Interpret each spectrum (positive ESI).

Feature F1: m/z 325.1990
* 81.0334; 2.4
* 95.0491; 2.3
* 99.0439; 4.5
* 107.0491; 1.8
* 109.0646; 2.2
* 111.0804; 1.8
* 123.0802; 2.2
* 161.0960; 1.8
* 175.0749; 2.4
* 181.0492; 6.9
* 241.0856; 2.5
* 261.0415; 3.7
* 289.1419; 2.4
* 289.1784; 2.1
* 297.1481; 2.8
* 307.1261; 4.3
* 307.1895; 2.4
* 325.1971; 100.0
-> Losses from the precursor: H2O to 307.1895, 2 H2O to 289.1784. Small ions: 123.0802 C8H11O+, 109.0646 C7H9O+, 99.0439 C5H7O2+, 95.0491 C6H7O+, 81.0334 C5H5O+. It comes off at 214 s.

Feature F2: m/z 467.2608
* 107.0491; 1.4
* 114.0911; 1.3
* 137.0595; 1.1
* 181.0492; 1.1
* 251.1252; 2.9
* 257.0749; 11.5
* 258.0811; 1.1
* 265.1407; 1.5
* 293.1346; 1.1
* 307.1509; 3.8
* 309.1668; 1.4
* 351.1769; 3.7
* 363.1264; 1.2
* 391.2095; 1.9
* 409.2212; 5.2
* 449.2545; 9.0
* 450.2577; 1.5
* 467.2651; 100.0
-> Small ions: 137.0595 C8H9O2+, 114.0911 C6H12NO+, 107.0491 C7H7O+. It comes off at 218 s.

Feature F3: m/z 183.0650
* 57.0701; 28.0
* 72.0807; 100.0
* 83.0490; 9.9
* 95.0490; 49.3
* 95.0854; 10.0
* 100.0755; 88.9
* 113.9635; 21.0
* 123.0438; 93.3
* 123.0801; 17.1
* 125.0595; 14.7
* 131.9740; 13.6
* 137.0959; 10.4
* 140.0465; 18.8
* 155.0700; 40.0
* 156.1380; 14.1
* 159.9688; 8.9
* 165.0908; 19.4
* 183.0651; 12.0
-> Losses from the precursor: CO to 155.0700, C2H4O2 to 123.0438. Ion formula C9H11O4+; adduct and structure open. It comes off at 219 s.

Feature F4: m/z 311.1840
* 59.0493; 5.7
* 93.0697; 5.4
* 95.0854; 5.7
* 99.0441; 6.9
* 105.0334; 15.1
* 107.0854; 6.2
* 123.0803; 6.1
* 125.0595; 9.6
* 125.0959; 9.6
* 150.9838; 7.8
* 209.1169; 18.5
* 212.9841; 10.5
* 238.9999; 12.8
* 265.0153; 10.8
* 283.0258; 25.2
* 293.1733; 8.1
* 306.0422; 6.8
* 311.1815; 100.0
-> Losses from the precursor: H2O to 293.1733. Small ions: 125.0959 C8H13O+, 125.0595 C7H9O2+, 123.0803 C8H11O+, 107.0854 C8H11+, 99.0441 C5H7O2+. It comes off at 218 s.

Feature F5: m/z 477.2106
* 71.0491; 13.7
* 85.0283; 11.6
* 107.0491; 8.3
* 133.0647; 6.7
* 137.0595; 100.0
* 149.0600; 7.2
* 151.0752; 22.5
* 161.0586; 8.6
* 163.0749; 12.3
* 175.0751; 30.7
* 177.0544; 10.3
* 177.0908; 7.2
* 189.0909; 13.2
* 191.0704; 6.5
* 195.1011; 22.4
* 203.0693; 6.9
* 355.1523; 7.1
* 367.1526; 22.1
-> Likely formula C25H32O9 ([M+H]+, ion C25H33O9+). Confidence 0.83. It comes off at 213 s.

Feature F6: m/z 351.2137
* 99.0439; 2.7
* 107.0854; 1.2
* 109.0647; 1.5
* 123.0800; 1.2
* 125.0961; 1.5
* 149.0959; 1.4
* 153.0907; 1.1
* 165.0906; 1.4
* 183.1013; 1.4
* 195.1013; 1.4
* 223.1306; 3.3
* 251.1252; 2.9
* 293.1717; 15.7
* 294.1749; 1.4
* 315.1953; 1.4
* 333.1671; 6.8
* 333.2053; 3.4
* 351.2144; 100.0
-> Likely formula C18H32O5 ([M+Na]+, ion C18H32NaO5+). A better scan would help confirm this. Confidence 0.82. It comes off at 215 s.

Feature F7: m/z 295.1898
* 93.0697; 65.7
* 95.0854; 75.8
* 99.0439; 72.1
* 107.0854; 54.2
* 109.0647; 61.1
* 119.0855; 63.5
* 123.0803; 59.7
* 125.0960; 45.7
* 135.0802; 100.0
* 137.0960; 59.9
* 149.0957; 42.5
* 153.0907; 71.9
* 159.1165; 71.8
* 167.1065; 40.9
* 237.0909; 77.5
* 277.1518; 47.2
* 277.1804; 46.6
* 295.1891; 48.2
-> Losses from the precursor: H2O to 277.1804. Main product ions: 159.1165 C12H15+, 153.0907 C9H13O2+, 135.0802 C9H11O+, 99.0439 C5H7O2+, 95.0854 C7H11+, 93.0697 C7H9+. Likely formula C17H26O4 ([M+H]+, ion C17H27O4+). Confidence 0.80. It comes off at 213 s.

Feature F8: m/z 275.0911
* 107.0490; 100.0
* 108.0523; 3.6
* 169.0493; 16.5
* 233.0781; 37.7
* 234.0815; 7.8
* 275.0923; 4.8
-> Peaks explained: 169.0493 C8H9O4+, 107.0490 C7H7O+. [M+H]+ of C15H14O5, probably phloretin, O=C(CCc1ccc(O)cc1)c1c(O)cc(O)cc1O. Likely class: Linear 1,3-diarylpropanoids. Confidence 0.90. It comes off at 216 s.
Possible structures for C15H14O5 [M+H]+ (probability): 0.90 phloretin, O=C(CCc1ccc(O)cc1)c1c(O)cc(O)cc1O; 0.10 something else

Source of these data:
Source given for the study: built environment
MS platform: Q Exactive
This injection: surface location: floor_by_exit; material: cloth surface swab; extract: 50% ethanol; method: C18 positive ESI Q Exactive Plus; setting: office building
Project: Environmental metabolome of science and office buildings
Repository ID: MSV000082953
